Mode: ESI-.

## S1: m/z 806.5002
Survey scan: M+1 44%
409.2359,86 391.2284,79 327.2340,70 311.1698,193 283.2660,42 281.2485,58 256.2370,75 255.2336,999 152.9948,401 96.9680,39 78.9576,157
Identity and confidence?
Composition C44H73NO10P-; not identified further. Observed at 13.1 min. Energy setting: 30.

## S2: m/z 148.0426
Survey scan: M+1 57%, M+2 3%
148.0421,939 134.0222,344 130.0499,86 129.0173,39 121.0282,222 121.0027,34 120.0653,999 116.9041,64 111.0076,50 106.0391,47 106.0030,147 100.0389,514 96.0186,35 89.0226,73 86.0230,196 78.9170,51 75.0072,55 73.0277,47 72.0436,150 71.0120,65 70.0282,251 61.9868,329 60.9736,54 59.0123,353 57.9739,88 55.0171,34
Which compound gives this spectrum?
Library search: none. No formula scored well. Neutral losses: CH4S to 100.0389. Fragments with one fitting formula: 86.0230 C3H4NO2-, 72.0436 C3H6NO-, 71.0120 C3H3O2-, 70.0282 C3H4NO-, 59.0123 C2H3O2-. Observed at 13.1 min. Energy setting: 30.

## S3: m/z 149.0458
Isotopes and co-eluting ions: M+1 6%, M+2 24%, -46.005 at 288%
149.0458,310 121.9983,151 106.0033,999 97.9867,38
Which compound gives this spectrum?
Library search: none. Candidate ion formulas, none certain: C6H5N4O- (score 0.84, explains 62%). Observed at 13.1 min. Energy setting: 30.

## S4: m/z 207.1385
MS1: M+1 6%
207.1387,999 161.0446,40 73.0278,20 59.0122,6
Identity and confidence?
Composition C13H19O2-; not identified further. Observed at 13.1 min. Energy setting: 30.

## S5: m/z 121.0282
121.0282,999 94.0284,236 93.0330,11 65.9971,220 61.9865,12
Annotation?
Tentative composition C7H5O2-. Observed at 13.1 min. Energy setting: 30.

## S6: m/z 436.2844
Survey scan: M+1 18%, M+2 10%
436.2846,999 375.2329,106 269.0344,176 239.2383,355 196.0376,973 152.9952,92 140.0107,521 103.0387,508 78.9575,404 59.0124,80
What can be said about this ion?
Composition C21H43NO6P-; not identified further. Likely class: Glycerophospholipids. This scan alone may not settle the call. (p = 0.97). Observed at 13.1 min. Energy setting: 30.
Peak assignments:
m/z 239.2383 C16H31O-
m/z 152.9952 C3H6O5P-
m/z 140.0107 C2H7NO4P-
m/z 103.0387 C4H7O3-
m/z 78.9575 O3P-
m/z 59.0124 C2H3O2-

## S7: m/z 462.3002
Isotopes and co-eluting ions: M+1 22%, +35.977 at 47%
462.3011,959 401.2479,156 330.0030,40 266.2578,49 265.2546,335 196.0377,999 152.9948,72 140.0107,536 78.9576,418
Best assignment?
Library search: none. Candidate ion formulas, none certain: C23H45NO6P- (score 0.53, explains 65%). If right, neutral C23H46NO6P, [M-H]-. Under C23H45NO6P-: peaks explained: 152.9948 C3H6O5P-, 140.0107 C2H7NO4P-, 78.9576 O3P-. Observed at 13.2 min. Energy setting: 30.

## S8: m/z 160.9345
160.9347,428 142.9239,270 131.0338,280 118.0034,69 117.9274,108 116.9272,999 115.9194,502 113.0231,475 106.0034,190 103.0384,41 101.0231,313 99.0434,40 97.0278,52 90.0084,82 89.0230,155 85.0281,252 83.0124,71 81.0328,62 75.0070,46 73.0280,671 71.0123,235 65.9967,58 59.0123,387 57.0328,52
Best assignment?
Reads as inorganic or metal-containing ion. This scan alone may not settle the call. (p = 0.76) The spectrum may be mixed. Observed at 13.2 min. Energy setting: 30.

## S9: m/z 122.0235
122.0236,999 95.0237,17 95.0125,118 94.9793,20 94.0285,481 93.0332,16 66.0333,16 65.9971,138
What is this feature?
Likely formula C6H5NO2 ([M-H]-, ion C6H4NO2-). (p = 0.88) The spectrum may be mixed. Observed at 13.2 min. Energy setting: 30.
Peak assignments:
m/z 122.0236 C6H4NO2- (precursor)
m/z 95.0125 C5H3O2- (HCN lost)
m/z 94.0285 C5H4NO- (CO lost)
m/z 65.9971 C3NO- (C3H4O lost)

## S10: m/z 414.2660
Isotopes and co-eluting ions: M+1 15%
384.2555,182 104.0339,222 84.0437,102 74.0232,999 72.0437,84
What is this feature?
Likely the lipid FA 22:6 amide of serine (C25H37NO4, [M-H]-). (p = 0.84). Observed at 13.2 min. Energy setting: 30.
Peak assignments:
m/z 104.0339 C3H6NO3-
m/z 84.0437 C4H6NO-
m/z 74.0232 C2H4NO2-
m/z 72.0437 C3H6NO-

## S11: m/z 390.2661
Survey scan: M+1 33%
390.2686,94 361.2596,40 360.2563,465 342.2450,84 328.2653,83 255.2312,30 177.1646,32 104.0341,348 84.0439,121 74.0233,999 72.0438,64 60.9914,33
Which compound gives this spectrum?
Tentatively the lipid FA 20:4 amide of serine (C23H37NO4, [M-H]-). (p = 0.67). Observed at 13.2 min. Energy setting: 30.
Peak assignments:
m/z 104.0341 C3H6NO3-
m/z 84.0439 C4H6NO-
m/z 74.0233 C2H4NO2-
m/z 72.0438 C3H6NO-

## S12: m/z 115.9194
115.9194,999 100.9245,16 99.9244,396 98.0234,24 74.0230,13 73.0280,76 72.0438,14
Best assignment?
Reads as inorganic or metal-containing ion. (p = 0.80). Observed at 13.2 min. Energy setting: 30.

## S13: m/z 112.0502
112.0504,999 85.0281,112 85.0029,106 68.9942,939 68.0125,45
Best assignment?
Tentative composition C4H6N3O-. Observed at 13.2 min. Energy setting: 30.

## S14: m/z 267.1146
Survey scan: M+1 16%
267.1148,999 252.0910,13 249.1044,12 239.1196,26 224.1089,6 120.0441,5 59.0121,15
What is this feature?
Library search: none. Candidate ion formulas, none certain: C13H19N2O2S- (score 0.62, explains 100%). If right, neutral C13H20N2O2S, [M-H]-. Under C13H19N2O2S-: assigned ions: 249.1044 C13H17N2OS-, 239.1196 C12H19N2OS-, 224.1089 C12H18NOS-, 120.0441 C7H6NO-, 59.0121 C2H3O2-. Neutral losses: H2O to 249.1044, CO to 239.1196, HNCO to 224.1089. Observed at 13.2 min. Energy setting: 30.

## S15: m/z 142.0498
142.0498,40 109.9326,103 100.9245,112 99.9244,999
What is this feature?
Reads as inorganic or metal-containing ion. (p = 0.80) The spectrum may be mixed. Observed at 13.2 min. Energy setting: 30.

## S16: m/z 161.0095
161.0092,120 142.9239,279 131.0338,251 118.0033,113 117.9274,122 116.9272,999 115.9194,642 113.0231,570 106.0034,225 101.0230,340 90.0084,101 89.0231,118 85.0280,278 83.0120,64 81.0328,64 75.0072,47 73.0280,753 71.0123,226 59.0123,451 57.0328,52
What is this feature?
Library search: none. No formula scored well. Fragments with one fitting formula: 89.0231 C3H5O3-, 73.0280 C3H5O2-, 71.0123 C3H3O2-, 59.0123 C2H3O2-, 57.0328 C3H5O-. The spectrum may be mixed. Observed at 13.2 min. Energy setting: 30.

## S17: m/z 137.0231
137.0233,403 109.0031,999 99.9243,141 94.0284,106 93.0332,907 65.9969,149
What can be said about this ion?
Likely formula C7H6O3 ([M-H]-, ion C7H5O3-). The spectrum may be mixed. Observed at 13.2 min. Energy setting: 30.

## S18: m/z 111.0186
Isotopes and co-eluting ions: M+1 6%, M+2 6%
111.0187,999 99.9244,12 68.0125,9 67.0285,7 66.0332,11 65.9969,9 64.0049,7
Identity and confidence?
Likely formula C4H4N2O2 ([M-H]-, ion C4H3N2O2-). (p = 0.84). Observed at 13.2 min. Energy setting: 30.
Ranked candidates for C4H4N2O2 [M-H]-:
4-hydroxy-1H-pyrimidin-6-one, O=c1cc(O)nc[nH]1 (14%)
Uracil, O=c1cc[nH]c(=O)[nH]1 (10%)
not listed (76%)
Peak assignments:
m/z 111.0187 C4H3N2O2- (precursor)
m/z 68.0125 C3H2NO- (HNCO lost)
m/z 67.0285 C3H3N2- (CO2 lost)
m/z 65.9969 C3NO- (CH3NO lost)

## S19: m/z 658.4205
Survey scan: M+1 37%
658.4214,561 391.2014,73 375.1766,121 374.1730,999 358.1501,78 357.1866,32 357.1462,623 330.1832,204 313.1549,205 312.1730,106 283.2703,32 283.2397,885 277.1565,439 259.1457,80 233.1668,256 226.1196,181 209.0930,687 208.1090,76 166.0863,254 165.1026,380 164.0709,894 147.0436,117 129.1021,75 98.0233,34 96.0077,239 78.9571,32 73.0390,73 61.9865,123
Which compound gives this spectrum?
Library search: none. Candidate ion formulas, none certain: C38H61NO6P- (score 0.50, explains 100%). Under C38H61NO6P-: main product ions: 391.2014 C22H32O4P-, 374.1730 C17H29NO6P-, 283.2397 C21H31-, 166.0863 C9H12NO2-, 164.0709 C9H10NO2-, 147.0436 C9H7O2-, 96.0077 C4H2NO2-. Observed at 13.2 min. Energy setting: 30.

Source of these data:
Species: Mus musculus
Instrument: Thermo Q Exactive Orbitrap
Method: negative mode
Time: day 21 after surgery
Treatment: unilateral ischemia-reperfusion (UIR)
Material: kidney
Strain: C57BL/6
Project: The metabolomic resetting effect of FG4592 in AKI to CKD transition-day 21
